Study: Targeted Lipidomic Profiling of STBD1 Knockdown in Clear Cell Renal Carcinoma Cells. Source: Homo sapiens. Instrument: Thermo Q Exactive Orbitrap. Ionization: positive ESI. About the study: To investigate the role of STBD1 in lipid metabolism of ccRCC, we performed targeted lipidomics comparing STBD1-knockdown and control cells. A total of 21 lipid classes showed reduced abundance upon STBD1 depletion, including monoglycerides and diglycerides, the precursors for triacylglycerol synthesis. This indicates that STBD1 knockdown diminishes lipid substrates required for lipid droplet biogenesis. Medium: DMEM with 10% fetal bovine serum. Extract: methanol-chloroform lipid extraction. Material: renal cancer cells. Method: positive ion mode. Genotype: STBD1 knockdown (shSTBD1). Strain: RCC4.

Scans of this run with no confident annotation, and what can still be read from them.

{"title": 1, "precMz": 228.2321, "collisionEnergy": 25, "retentionTimeS": 55, "ions": [[81.071, 4, "C6H9+ loss of C8H21NO"], [83.086, 5, "C6H11+ loss of C8H19NO"], [88.076, 4, "C4H10NO+ loss of C10H20"], [93.070, 1, "C7H9+ loss of C7H21NO"], [95.086, 10, "C7H11+ loss of C7H19NO"], [97.065, 1, "C6H9O+ loss of C8H21N"], [97.102, 5, "C7H13+ loss of C7H17NO"], [102.092, 5, "C5H12NO+ loss of C9H18"], [109.102, 7, "C8H13+ loss of C6H17NO"], [111.081, 2, "C7H11O+ loss of C7H19N"], [119.086, 2], [133.101, 3], [135.117, 1], [137.096, 2], [147.117, 1], [151.148, 2, "C11H19+ loss of C3H11NO"], [175.148, 11], [193.159, 5], [210.185, 1], [211.169, 1], [211.189, 1], [228.232, 100, "precursor"]]}
Likely formula C14H29NO ([M+H]+, ion C14H30NO+). Estimated probability 0.93. The spectrum may be mixed.
Possible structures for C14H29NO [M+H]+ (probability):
- 2-aminotetradec-3-en-1-ol, CCCCCCCCCCC=CC(N)CO: 27%
- something else: 73%

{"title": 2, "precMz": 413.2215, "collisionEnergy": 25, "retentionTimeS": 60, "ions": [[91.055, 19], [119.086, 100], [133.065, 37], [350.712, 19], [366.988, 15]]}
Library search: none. Ranked ion formulas (unconfirmed): C18H39O6P2+ (71% of fragment height); C19H33N4O4S+ (71% of fragment height). Small ions: 119.086 C9H11+, 91.055 C7H7+. Commonly read as 91.055 (benzyl or tropylium), though other structures fit.

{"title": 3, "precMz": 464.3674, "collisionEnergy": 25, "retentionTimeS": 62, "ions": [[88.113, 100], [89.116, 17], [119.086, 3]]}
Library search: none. Ranked ion formulas (unconfirmed): C27H50N3OS+ (57% of fragment height). Small ions: 88.113 C5H14N+.

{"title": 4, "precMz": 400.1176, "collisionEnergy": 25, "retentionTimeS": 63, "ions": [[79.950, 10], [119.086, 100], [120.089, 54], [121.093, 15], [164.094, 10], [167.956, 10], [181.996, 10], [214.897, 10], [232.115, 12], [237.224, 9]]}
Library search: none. No formula scored well. Small ions: 164.094 C7H10N5+, 119.086 C9H11+.

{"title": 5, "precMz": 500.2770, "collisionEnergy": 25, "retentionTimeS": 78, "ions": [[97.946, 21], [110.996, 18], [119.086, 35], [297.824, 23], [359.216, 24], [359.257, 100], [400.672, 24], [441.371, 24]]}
Best ion formula, uncertain: C25H43NO7P+.

{"title": 6, "precMz": 488.3008, "collisionEnergy": 25, "charge": "1+", "retentionTimeS": 89, "ions": [[82.285, 23], [114.696, 19], [119.086, 100, "C9H11+"], [305.892, 23], [363.284, 27]]}
Best ion formula, uncertain: C28H42NO6+. Estimated probability 0.73.

{"title": 7, "precMz": 530.2882, "collisionEnergy": 25, "charge": "1+", "retentionTimeS": 90, "ions": [[78.874, 11], [89.060, 16, "C4H9O2+"], [91.055, 12, "C7H7+"], [103.040, 100, "C4H7O3+"], [157.050, 31, "C7H9O4+"], [159.898, 13], [203.180, 15, "C15H23+"], [335.914, 14], [389.267, 62]]}
The ion is C26H45NO8P+. Likely class: Glycerophospholipids. This scan alone may not settle the call. Estimated probability 0.96.

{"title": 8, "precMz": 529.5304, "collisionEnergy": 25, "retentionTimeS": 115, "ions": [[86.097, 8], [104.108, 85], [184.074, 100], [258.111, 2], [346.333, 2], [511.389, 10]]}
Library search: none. No formula scored well. Small ions: 104.108 C5H14NO+, 86.097 C5H12N+. Commonly read as 104.108 (choline), though other structures fit. The spectrum may be mixed.

{"title": 9, "precMz": 848.6324, "collisionEnergy": 25, "retentionTimeS": 136, "ions": [[87.045, 21, "C4H7O2+"], [89.060, 100, "C4H9O2+"], [91.941, 12], [112.111, 13], [117.092, 20, "C6H13O2+"], [133.086, 45, "C6H13O3+"], [177.112, 20, "C8H17O4+"], [184.074, 26, "C9H12O4+•"], [433.680, 13], [500.237, 14]]}
Likely formula C42H86O15 ([M+NH4]+, ion C42H90NO15+). Likely class: Organooxygen compounds. This scan alone may not settle the call. Estimated probability 0.74.
Possible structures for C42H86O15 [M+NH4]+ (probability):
- CCCCCCCCCCCCCCOCCOCCOCCOCCOCCOCCOCCOCCOCCOCCOCCOCCOCCOCCO: 34%
- something else: 66%

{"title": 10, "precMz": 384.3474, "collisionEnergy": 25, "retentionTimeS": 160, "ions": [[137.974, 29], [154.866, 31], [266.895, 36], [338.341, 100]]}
Best ion formula, uncertain: C23H46NO3+.

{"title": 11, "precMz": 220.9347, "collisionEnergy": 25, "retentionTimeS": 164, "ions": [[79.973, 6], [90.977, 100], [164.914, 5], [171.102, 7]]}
Likely inorganic or metal-containing ion. Estimated probability 0.65.

{"title": 12, "precMz": 256.2272, "collisionEnergy": 25, "charge": "1+", "retentionTimeS": 167, "ions": [[81.071, 48, "C6H9+ loss of C9H21NO2"], [83.086, 70, "C6H11+ loss of C9H19NO2"], [95.086, 74, "C7H11+ loss of C8H19NO2"], [97.102, 100, "C7H13+ loss of C8H17NO2"], [109.102, 47, "C8H13+ loss of C7H17NO2"], [111.117, 39, "C8H15+ loss of C7H15NO2"], [203.179, 91, "C15H23+ loss of 2 H2O + NH3"], [218.807, 40], [221.189, 83], [232.925, 41]]}
Likely formula C15H26O2 ([M+NH4]+, ion C15H30NO2+). Estimated probability 0.83.

{"title": 13, "precMz": 383.3998, "collisionEnergy": 25, "retentionTimeS": 177, "ions": [[81.071, 14, "C6H9+"], [114.092, 100, "C6H12NO+"], [315.974, 10], [350.706, 11], [383.400, 50, "precursor"]]}
Best ion formula, uncertain: C24H51N2O+. Estimated probability 0.81. The spectrum may be mixed.

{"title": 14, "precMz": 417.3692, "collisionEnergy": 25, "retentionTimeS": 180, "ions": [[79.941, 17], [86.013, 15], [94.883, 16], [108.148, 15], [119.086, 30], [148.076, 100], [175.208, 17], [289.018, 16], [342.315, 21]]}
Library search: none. Ranked ion formulas (unconfirmed): C23H49N2O4+ (46% of fragment height). Small ions: 119.086 C9H11+.

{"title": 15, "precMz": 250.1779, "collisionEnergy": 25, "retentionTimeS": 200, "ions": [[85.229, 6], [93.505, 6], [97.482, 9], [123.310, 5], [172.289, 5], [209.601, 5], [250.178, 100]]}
The ion is C13H25NNaO2+. Another ion of the same compound would help confirm this.
